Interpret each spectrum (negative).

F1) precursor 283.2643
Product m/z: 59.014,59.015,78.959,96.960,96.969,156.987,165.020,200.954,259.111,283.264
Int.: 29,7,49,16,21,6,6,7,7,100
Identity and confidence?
Ion formula C18H35O2-; adduct and structure open. RT = 785 s Collision energy 35.

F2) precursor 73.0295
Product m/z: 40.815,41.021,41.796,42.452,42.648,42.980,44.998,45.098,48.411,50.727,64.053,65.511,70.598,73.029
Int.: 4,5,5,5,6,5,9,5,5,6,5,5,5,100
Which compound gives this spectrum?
Ion formula C3H5O2-; adduct and structure open. May be an in-source fragment. RT = 786 s Collision energy 35.

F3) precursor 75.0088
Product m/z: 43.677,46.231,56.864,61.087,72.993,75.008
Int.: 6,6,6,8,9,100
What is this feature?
Ion formula C2H3O3-; adduct and structure open. This scan alone may not settle the call. RT = 787 s Collision energy 35.

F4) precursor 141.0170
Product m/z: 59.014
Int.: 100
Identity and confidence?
Ion formula C4H6NaO4-; adduct and structure open. Another ion of the same compound would help confirm this. RT = 787 s Collision energy 35.
Peaks: 59.014 C2H3O2-

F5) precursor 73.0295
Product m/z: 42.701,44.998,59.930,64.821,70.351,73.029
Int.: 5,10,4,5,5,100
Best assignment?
Ion formula C3H5O2-; adduct and structure open. May be an in-source fragment. RT = 791 s Collision energy 35.

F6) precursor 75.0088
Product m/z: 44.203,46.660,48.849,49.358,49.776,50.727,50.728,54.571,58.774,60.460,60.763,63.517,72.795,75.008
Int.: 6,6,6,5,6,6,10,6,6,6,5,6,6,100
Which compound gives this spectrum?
Ion formula C2H3O3-; adduct and structure open. This scan alone may not settle the call. RT = 792 s Collision energy 35.

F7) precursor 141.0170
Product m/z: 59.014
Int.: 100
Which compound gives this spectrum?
Ion formula C4H6NaO4-; adduct and structure open. Another ion of the same compound would help confirm this. RT = 792 s Collision energy 35.
Peaks: 59.014 C2H3O2-

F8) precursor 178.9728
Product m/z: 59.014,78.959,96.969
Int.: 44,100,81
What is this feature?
Likely salt cluster ion: C2H5O6PNa-. RT = 792 s Collision energy 35.

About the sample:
Sample origin: Homo sapiens
Acquired on: Thermo Orbitrap Fusion Lumos Tribrid
Preparation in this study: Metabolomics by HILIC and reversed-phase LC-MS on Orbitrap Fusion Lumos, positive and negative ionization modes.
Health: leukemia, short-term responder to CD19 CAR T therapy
Method: HILIC negative mode
Treatment: rapamycin (mTOR inhibitor)
Material: CAR-T cells
Dataset: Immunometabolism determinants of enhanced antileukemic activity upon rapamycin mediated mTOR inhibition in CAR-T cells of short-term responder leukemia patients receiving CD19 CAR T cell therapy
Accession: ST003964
